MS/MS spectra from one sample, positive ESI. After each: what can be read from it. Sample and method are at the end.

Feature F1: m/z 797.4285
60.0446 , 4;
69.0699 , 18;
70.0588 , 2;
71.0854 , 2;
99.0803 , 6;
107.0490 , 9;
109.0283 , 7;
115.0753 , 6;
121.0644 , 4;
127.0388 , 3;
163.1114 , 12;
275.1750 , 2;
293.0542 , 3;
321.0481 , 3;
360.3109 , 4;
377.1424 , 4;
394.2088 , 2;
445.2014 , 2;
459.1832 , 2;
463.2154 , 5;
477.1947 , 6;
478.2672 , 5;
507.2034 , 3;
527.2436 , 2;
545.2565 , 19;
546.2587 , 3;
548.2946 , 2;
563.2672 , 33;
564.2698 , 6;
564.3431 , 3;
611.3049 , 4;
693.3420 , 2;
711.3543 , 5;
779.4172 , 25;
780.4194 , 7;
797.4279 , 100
Neutral losses: H2O to 779.4172. Fragments with one fitting formula: 163.1114 C11H15O+, 127.0388 C6H7O3+, 121.0644 C8H9O+, 115.0753 C6H11O2+, 109.0283 C6H5O2+, 107.0490 C7H7O+, 99.0803 C6H11O+, 71.0854 C5H11+, 69.0699 C5H9+, 60.0446 C2H6NO+. No formula scored well. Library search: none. Eluted at 385 s.

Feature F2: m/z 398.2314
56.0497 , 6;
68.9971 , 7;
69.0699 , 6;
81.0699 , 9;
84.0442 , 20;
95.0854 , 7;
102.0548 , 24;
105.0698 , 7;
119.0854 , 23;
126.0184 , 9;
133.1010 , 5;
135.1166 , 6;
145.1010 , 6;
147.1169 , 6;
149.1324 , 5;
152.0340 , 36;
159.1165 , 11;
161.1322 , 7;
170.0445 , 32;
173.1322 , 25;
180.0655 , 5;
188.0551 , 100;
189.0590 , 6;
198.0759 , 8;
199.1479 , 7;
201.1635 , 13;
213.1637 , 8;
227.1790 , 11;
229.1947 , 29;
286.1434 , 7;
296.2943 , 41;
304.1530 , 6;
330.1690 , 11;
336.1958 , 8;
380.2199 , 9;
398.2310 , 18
Ion C24H32NO4+, likely [M+H]+ of C24H31NO4; structure open. Estimated probability 0.93. Eluted at 386 s.
Fragment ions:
56.0497: C3H6N+
68.9971: C3HO2+
69.0699: C5H9+
81.0699: C6H9+
84.0442: C4H6NO+
95.0854: C7H11+
102.0548: C4H8NO2+
105.0698: C8H9+
119.0854: C9H11+
126.0184: C5H4NO3+
133.1010: C10H13+
135.1166: C10H15+
145.1010: C11H13+
147.1169: C11H15+
149.1324: C11H17+
152.0340: C7H6NO3+
159.1165: C12H15+
161.1322: C12H17+
170.0445: C7H8NO4+
173.1322: C13H17+
180.0655: C9H10NO3+
198.0759: C9H12NO4+
199.1479: C15H19+
201.1635: C15H21+
213.1637: C16H21+
227.1790: C17H23+
229.1947: C17H25+
286.1434: C17H20NO3+
304.1530: C17H22NO4+
330.1690: C19H24NO4+
336.1958: C22H26NO2+
398.2310: C24H32NO4+ precursor
Ranked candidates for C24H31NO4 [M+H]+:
Altercrasin E, CC=CC1C=C2C=CC3CC(C)CCC3C2(C)C(=O)C12C(=O)NC(C(C)O)C2=O: 0.15
CC=CC=CC1C=CC2CC(C)C=CC2C1(C)C(O)=C1C(=O)NC(C(C)O)C1=O (in silico): 0.10
something else: 0.75

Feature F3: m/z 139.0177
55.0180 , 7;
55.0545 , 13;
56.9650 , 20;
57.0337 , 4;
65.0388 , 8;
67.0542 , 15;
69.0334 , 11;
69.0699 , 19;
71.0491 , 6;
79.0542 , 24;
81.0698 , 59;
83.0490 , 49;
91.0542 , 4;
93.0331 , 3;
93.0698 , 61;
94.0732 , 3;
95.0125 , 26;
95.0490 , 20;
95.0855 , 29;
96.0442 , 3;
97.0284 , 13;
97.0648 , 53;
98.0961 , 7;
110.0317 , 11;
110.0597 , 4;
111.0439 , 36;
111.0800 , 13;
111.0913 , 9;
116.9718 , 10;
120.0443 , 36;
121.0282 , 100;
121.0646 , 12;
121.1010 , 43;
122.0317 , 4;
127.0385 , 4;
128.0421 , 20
Probably not a sample metabolite as such: calcium adduct ion, CaC4H7N2O+. This scan alone may not settle the call. Estimated probability 0.77. Eluted at 387 s.

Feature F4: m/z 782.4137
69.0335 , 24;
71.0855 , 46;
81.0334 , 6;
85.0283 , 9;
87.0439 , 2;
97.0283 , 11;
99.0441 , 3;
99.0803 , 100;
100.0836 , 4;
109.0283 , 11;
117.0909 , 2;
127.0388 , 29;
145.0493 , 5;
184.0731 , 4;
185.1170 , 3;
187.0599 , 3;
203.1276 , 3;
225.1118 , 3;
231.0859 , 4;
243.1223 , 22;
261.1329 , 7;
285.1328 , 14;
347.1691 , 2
Ion formula probably C36H64NO17+. Estimated probability 0.51. Eluted at 386 s.
Fragment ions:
69.0335: C4H5O+
71.0855: C5H11+
81.0334: C5H5O+
85.0283: C4H5O2+
97.0283: C5H5O2+
99.0803: C6H11O+
109.0283: C6H5O2+
127.0388: C6H7O3+
145.0493: C6H9O4+
243.1223: C12H19O5+
261.1329: C12H21O6+
285.1328: C14H21O6+

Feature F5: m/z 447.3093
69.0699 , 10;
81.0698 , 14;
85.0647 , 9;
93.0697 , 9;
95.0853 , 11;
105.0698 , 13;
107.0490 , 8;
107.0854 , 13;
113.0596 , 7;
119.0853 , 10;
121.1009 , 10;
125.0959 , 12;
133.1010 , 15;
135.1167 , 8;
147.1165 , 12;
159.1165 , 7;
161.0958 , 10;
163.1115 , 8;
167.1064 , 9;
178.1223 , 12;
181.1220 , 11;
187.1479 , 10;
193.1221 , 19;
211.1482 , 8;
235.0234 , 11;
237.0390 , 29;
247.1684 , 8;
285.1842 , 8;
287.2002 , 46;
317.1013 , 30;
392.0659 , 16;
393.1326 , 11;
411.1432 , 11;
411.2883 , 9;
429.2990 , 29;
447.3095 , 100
Ion formula probably C27H43O5+. Estimated probability 0.88. Eluted at 388 s.
Fragment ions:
69.0699: C5H9+
81.0698: C6H9+
85.0647: C5H9O+
93.0697: C7H9+
95.0853: C7H11+
105.0698: C8H9+
107.0490: C7H7O+
107.0854: C8H11+
113.0596: C6H9O2+
119.0853: C9H11+
125.0959: C8H13O+
133.1010: C10H13+
135.1167: C10H15+
147.1165: C11H15+
159.1165: C12H15+
161.0958: C11H13O+
163.1115: C11H15O+
167.1064: C10H15O2+
181.1220: C11H17O2+
187.1479: C14H19+
193.1221: C12H17O2+
211.1482: C16H19+
247.1684: C16H23O2+
285.1842: C19H25O2+
287.2002: C19H27O2+
411.2883: C27H39O3+
429.2990: C27H41O4+
447.3095: C27H43O5+ precursor
Ranked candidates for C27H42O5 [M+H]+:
CC1CCC2(OC1)OC1CC3C4CCC5CC(O)CCC5(C)C4C(=O)C(O)C3(C)C1C2C: 0.07
CC1CCC2(OC1)OC1C(=O)C3C4CCC5CC(O)CCC5(C)C4C(O)CC3(C)C1C2C: 0.07
CC1CC2(OC3CC4C5CCC6CC(O)CCC6(C)C5C(O)CC4(C)C3C2=O)OC1(C)C: 0.04
something else: 0.82

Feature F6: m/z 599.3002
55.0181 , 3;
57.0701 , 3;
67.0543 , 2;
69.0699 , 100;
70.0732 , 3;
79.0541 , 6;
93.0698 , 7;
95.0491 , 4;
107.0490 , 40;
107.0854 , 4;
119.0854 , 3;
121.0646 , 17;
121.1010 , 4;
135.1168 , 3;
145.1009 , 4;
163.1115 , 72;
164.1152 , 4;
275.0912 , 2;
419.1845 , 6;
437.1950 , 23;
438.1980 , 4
Fragments with one fitting formula: 163.1115 C11H15O+, 121.0646 C8H9O+, 107.0490 C7H7O+, 93.0698 C7H9+, 79.0541 C6H7+, 69.0699 C5H9+. Candidate ion formulas, none certain: C37H43O7+ (91% of fragment height). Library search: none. Eluted at 384 s.

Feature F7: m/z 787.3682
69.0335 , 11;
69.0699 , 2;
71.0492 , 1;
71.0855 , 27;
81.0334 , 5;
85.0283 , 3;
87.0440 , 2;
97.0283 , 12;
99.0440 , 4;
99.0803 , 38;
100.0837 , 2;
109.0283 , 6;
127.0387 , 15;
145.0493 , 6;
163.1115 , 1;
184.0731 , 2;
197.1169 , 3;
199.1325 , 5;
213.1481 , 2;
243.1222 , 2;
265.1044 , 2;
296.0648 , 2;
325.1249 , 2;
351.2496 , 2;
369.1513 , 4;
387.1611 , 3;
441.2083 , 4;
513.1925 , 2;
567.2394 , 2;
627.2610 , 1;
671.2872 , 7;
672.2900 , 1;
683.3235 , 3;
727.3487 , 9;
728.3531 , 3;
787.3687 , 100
Ion C36H60NaO17+, likely [M+Na]+ of C36H60O17; structure open. Estimated probability 0.80. Eluted at 386 s.
Fragment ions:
69.0335: C4H5O+
69.0699: C5H9+
71.0855: C5H11+
81.0334: C5H5O+
85.0283: C4H5O2+
87.0440: C4H7O2+
97.0283: C5H5O2+
99.0440: C5H7O2+
99.0803: C6H11O+
109.0283: C6H5O2+
127.0387: C6H7O3+
145.0493: C6H9O4+
197.1169: C11H17O3+
199.1325: C11H19O3+
213.1481: C12H21O3+
243.1222: C12H19O5+
265.1044: C12H18NaO5+
325.1249: C14H22NaO7+
351.2496: C19H36NaO4+
369.1513: C16H26NaO8+
387.1611: C16H28NaO9+
441.2083: C20H34NaO9+
513.1925: C22H34NaO12+
567.2394: C26H40NaO12+
671.2872: C30H48NaO15+
683.3235: C32H52NaO14+
727.3487: C34H56NaO15+
787.3687: C36H60NaO17+ precursor

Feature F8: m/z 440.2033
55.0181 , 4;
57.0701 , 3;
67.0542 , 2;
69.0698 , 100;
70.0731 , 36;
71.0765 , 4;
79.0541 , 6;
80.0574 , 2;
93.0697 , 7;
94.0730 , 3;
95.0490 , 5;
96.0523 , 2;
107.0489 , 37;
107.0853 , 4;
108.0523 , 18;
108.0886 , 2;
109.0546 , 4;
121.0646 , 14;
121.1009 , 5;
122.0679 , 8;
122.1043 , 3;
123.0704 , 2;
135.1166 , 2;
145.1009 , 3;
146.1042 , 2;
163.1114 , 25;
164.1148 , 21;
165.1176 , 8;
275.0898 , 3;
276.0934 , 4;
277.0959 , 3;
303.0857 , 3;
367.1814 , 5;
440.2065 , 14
Ion formula probably C23H31NNaO6+. This ion alone may not settle the call. Estimated probability 0.61. Eluted at 383 s.
Fragment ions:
69.0698: C5H9+
79.0541: C6H7+
93.0697: C7H9+
95.0490: C6H7O+
107.0489: C7H7O+
107.0853: C8H11+
121.0646: C8H9O+
163.1114: C11H15O+
440.2065: C23H31NNaO6+ precursor

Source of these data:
Organism or sample type: Alternaria
Acquired on: Q Exactive
Study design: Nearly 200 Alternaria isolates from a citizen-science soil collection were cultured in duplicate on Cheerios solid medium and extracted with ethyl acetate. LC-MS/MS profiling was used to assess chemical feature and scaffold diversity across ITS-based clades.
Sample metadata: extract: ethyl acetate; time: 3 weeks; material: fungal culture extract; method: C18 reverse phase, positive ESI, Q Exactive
Data set: Chemical and Genetic Fungal Diversity
